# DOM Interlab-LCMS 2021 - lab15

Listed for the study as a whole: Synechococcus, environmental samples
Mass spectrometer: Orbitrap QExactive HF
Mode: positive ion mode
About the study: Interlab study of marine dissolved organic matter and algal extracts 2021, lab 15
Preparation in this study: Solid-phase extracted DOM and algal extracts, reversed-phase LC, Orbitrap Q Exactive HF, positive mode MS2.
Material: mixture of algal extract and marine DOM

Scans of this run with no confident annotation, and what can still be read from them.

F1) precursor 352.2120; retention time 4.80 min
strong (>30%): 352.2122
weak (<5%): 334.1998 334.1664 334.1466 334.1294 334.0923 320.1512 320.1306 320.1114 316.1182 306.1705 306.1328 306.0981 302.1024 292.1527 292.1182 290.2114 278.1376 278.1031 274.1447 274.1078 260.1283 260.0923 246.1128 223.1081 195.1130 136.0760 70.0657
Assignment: Neutral losses: C2H6O to 306.1705. Fragments with one fitting formula: 136.0760 C8H10NO+, 70.0657 C4H8N+. Commonly read as 136.0760 (tyrosine immonium), 70.0657 (proline immonium), though other structures fit.

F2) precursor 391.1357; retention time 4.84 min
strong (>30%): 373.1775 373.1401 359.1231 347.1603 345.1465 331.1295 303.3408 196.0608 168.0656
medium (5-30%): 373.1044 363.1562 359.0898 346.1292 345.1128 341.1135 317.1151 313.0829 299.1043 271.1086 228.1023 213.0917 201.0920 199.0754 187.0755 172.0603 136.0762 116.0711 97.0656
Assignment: Fragments with one fitting formula: 136.0762 C8H10NO+, 116.0711 C5H10NO2+, 97.0656 C6H9O+. Commonly read as 136.0762 (tyrosine immonium), though other structures fit.

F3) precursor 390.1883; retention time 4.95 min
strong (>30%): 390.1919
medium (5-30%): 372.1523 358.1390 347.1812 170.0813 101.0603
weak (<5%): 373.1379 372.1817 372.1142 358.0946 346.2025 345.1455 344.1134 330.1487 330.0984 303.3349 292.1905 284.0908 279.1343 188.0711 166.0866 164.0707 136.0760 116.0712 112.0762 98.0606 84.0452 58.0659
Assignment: Fragments with one fitting formula: 170.0813 C8H12NO3+, 136.0760 C8H10NO+, 116.0712 C5H10NO2+, 112.0762 C6H10NO+, 101.0603 C5H9O2+, 98.0606 C5H8NO+, 84.0452 C4H6NO+. Commonly read as 84.0452 (glutamate or glutamine fragment), though other structures fit.

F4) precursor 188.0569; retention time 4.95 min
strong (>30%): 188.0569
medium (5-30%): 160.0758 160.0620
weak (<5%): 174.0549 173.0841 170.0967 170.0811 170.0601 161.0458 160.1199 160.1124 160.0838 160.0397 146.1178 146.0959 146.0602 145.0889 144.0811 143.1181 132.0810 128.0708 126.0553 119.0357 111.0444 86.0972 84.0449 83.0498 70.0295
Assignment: Best ion formula, uncertain: C8H6N5O+. May be an in-source fragment.

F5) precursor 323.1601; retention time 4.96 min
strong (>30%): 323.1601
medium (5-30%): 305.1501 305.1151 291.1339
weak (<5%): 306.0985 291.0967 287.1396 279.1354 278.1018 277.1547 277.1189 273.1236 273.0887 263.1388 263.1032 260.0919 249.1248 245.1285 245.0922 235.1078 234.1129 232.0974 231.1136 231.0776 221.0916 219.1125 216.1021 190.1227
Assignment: Best ion formula, uncertain: C16H23N2O5+.
Peak assignments: m/z 323.1601 C16H23N2O5+ (precursor); m/z 305.1501 C16H21N2O4+ (H2O lost); m/z 291.1339 C15H19N2O4+ (CH4O lost); m/z 287.1396 C16H19N2O3+ (2 H2O lost); m/z 279.1354 C14H19N2O4+ (C2H4O lost); m/z 278.1018 C14H16NO5+ (C2H7N lost); m/z 277.1547 C15H21N2O3+ (CH2O2 lost); m/z 277.1189 C14H17N2O4+ (C2H6O lost); m/z 273.1236 C15H17N2O3+ (CH6O2 lost); m/z 263.1388 C14H19N2O3+ (C2H4O2 lost); m/z 263.1032 C13H15N2O4+ (C3H8O lost); m/z 260.0919 C14H14NO4+ (C2H9NO lost); m/z 249.1248 C13H17N2O3+ (C3H6O2 lost); m/z 245.1285 C14H17N2O2+ (C2H6O3 lost); m/z 245.0922 C13H13N2O3+ (C3H10O2 lost); m/z 235.1078 C12H15N2O3+ (C4H8O2 lost); m/z 234.1129 C13H16NO3+ (C3H7NO2 lost); m/z 232.0974 C13H14NO3+ (C3H9NO2 lost); m/z 231.1136 C13H15N2O2+ (C3H8O3 lost); m/z 221.0916 C11H13N2O3+; m/z 219.1125 C12H15N2O2+; m/z 216.1021 C13H14NO2+; m/z 190.1227 C12H16NO+

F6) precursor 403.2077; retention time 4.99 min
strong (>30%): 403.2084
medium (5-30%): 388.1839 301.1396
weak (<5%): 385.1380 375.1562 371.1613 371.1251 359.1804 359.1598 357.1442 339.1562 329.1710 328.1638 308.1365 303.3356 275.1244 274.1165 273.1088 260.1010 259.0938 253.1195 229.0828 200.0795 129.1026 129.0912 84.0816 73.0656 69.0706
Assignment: Formula candidates: C18H31N2O8+ (score 0.37, explains 79%). Fragments with one fitting formula: 129.0912 C7H13O2+, 69.0706 C5H9+.

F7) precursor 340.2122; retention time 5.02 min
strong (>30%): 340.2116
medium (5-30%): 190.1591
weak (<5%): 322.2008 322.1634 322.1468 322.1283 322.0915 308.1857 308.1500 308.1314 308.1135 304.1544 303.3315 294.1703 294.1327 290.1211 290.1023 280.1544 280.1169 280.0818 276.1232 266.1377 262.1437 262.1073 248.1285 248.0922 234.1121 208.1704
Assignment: Best ion formula, uncertain: C18H30NO5+. A better scan would help confirm this.

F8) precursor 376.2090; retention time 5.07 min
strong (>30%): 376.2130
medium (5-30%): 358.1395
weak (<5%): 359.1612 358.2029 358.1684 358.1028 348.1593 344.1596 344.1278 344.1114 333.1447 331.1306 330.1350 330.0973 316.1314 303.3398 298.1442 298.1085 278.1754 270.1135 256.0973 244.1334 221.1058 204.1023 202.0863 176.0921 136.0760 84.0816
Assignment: Fragments with one fitting formula: 136.0760 C8H10NO+. Commonly read as 136.0760 (tyrosine immonium), though other structures fit.
